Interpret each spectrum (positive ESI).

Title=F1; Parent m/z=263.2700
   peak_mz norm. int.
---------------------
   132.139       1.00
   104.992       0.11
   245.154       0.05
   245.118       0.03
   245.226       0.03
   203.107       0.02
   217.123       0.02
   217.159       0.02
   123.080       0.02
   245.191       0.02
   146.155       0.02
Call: Best ion formula, uncertain: C14H35N2O2+. RT = 15.7 min

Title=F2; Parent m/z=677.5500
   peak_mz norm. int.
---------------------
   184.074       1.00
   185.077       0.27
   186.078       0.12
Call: Best ion formula, uncertain: C37H76N2O6P+. The selected precursor is its M+2 isotope peak. RT = 15.9 min

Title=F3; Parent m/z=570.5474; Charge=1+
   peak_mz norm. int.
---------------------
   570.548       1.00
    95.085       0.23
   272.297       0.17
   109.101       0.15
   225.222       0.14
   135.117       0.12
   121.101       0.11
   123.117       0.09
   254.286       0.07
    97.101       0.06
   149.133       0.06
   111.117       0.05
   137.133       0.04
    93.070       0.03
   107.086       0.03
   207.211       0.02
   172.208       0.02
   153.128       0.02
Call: By mass alone: 135.117 C10H15+, 109.101 C8H13+, 95.085 C7H11+. No confident formula. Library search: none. RT = 16.0 min

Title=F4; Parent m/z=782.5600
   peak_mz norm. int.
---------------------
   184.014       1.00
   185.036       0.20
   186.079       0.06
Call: Tentatively the lipid PC 36:5 (C44H79NO8P, [M]+). The selected precursor is its M+2 isotope peak. RT = 16.2 min

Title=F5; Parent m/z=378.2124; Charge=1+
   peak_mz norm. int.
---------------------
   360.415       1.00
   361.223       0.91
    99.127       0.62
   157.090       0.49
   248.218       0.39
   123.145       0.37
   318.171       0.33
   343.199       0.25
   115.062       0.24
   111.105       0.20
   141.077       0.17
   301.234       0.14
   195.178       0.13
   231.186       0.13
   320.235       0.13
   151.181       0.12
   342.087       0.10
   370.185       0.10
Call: Best ion formula, uncertain: C17H32NO8+. A better scan would help confirm this. RT = 16.3 min

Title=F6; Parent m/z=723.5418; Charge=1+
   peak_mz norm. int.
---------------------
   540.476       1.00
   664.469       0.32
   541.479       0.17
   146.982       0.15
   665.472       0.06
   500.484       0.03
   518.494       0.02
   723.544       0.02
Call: Mass differences fit C3H9N to 664.469. Assigned ions: 664.469 C36H68NNaO6P+, 146.982 C2H5NaO4P+. Tentatively the lipid SM 34:2;O2 (C39H77N2O6P, [M+Na]+). RT = 16.3 min

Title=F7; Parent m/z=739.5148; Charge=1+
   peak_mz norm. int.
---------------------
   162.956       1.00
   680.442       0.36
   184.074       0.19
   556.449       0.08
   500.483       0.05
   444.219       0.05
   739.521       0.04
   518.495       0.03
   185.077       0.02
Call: Mass differences fit C3H9N to 680.442. Likely the lipid SM 34:2;O2 (C39H77N2O6P, [M+K]+). RT = 16.4 min

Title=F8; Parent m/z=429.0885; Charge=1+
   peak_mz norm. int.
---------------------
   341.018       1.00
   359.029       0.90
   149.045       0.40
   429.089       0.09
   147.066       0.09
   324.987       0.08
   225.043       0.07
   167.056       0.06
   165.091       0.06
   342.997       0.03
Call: Likely siloxane background ion. RT = 16.4 min

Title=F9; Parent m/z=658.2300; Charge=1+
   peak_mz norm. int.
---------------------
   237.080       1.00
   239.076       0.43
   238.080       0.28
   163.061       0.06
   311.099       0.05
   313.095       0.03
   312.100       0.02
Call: Formula candidates: C37H40NO6S2+, score 0.21. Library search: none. RT = 16.7 min

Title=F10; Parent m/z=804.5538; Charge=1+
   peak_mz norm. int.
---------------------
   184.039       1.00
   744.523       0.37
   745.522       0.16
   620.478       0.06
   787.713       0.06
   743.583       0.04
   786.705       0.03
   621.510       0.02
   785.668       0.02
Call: C46H79NO8P+; most likely C46H78NO8P as [M+H]+. No structure assigned. A better scan would help confirm this. RT = 16.7 min

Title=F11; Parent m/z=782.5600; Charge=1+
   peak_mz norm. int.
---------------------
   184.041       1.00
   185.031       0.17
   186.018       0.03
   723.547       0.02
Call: Best ion formula, uncertain: C44H79NO8P+. The selected precursor is its M+2 isotope peak. RT = 16.8 min

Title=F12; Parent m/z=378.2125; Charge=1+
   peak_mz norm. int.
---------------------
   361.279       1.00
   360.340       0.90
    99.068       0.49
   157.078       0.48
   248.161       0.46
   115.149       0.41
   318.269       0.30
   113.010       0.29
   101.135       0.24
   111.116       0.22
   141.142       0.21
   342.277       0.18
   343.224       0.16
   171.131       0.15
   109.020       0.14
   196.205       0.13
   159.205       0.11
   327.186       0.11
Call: By mass alone: 115.149 C8H19+, 111.116 C8H15+. No confident formula. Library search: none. RT = 16.9 min

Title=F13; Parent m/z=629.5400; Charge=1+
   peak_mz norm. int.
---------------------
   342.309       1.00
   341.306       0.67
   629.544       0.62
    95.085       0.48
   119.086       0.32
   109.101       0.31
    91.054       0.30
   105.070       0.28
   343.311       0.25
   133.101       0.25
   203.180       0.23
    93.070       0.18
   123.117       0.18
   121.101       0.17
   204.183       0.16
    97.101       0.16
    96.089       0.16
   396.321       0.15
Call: Best ion formula, uncertain: C41H71O4+. The selected precursor is its M+2 isotope peak. RT = 17.0 min

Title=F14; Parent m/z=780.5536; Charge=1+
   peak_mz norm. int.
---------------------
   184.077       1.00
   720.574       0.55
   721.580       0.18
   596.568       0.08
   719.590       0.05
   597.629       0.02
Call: Best ion formula, uncertain: C44H79NO8P+. A better scan would help confirm this. RT = 17.1 min

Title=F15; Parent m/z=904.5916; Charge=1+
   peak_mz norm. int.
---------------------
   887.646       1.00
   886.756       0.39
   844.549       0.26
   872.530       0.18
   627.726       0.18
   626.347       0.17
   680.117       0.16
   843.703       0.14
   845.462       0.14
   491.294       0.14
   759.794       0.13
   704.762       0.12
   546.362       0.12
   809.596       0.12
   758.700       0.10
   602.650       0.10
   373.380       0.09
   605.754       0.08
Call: Best ion formula, uncertain: C47H87NO13P+. Some main peaks are unassigned, so the spectrum may be mixed. RT = 17.1 min

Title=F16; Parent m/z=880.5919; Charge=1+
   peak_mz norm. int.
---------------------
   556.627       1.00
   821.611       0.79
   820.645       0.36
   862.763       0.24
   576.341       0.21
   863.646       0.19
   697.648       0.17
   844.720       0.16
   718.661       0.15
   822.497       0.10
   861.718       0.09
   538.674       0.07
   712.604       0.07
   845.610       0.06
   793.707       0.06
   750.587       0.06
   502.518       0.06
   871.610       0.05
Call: Best ion formula, uncertain: C45H87NO13P+. RT = 17.2 min

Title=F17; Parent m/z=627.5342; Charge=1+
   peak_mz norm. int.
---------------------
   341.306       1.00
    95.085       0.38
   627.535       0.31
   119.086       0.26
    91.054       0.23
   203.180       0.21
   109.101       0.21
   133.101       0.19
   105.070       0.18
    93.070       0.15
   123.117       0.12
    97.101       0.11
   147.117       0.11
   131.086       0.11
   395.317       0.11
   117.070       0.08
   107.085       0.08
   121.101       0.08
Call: Peaks explained: 341.306 C21H41O3+, 95.085 C7H11+. Best ion formula, uncertain: C41H71O4+. RT = 17.3 min

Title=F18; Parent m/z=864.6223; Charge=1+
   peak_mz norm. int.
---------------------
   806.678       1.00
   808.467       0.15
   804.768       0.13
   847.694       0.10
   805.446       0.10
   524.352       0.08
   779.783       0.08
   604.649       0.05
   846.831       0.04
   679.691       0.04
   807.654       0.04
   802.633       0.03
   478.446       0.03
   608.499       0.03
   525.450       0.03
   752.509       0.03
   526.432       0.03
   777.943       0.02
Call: Best ion formula, uncertain: C46H90NO11S+. A better scan would help confirm this. Some main peaks are unassigned, so the spectrum may be mixed. RT = 17.4 min

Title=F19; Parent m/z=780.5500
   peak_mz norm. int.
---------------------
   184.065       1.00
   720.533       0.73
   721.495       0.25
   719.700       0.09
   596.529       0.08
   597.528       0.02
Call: Mass differences fit C2H4O2 to 720.533. Best ion formula, uncertain: C44H79NO8P+. A better scan would help confirm this. RT = 17.6 min

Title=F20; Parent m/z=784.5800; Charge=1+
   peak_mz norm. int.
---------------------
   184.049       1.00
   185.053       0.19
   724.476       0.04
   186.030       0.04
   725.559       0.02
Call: Best ion formula, uncertain: C44H83NO8P+. A better scan would help confirm this. RT = 17.8 min

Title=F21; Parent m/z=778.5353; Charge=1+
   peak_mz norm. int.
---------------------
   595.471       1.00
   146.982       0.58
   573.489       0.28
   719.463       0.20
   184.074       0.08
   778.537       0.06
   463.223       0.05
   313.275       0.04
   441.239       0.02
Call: Mass differences fit C3H9N to 719.463. Best ion formula, uncertain: C42H78NNaO8P+. RT = 17.9 min

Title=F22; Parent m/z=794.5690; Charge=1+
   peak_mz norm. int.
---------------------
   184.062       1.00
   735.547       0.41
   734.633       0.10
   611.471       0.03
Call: Best ion formula, uncertain: C45H81NO8P+. A better scan would help confirm this. RT = 18.0 min

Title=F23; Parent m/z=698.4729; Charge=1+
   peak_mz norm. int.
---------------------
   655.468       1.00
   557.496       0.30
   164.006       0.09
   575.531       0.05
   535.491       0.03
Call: Mass differences fit HNCO to 655.468. C36H70NNaO8P+; most likely C36H70NO8P as [M+Na]+. No structure assigned. A better scan would help confirm this. RT = 18.1 min

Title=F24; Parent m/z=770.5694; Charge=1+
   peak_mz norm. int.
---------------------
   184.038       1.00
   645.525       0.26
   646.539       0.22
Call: Best ion formula, uncertain: C43H81NO8P+. RT = 18.2 min

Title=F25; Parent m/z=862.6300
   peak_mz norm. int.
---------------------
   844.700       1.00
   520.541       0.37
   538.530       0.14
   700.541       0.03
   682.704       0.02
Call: Best ion formula, uncertain: C46H88NO13+. A better scan would help confirm this. Some main peaks are unassigned, so the spectrum may be mixed. RT = 18.3 min

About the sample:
Acquired on: LTQ Velos ETD
Run type: pooled QC
Method: LC-MS/MS lipidomics positive mode
Dataset: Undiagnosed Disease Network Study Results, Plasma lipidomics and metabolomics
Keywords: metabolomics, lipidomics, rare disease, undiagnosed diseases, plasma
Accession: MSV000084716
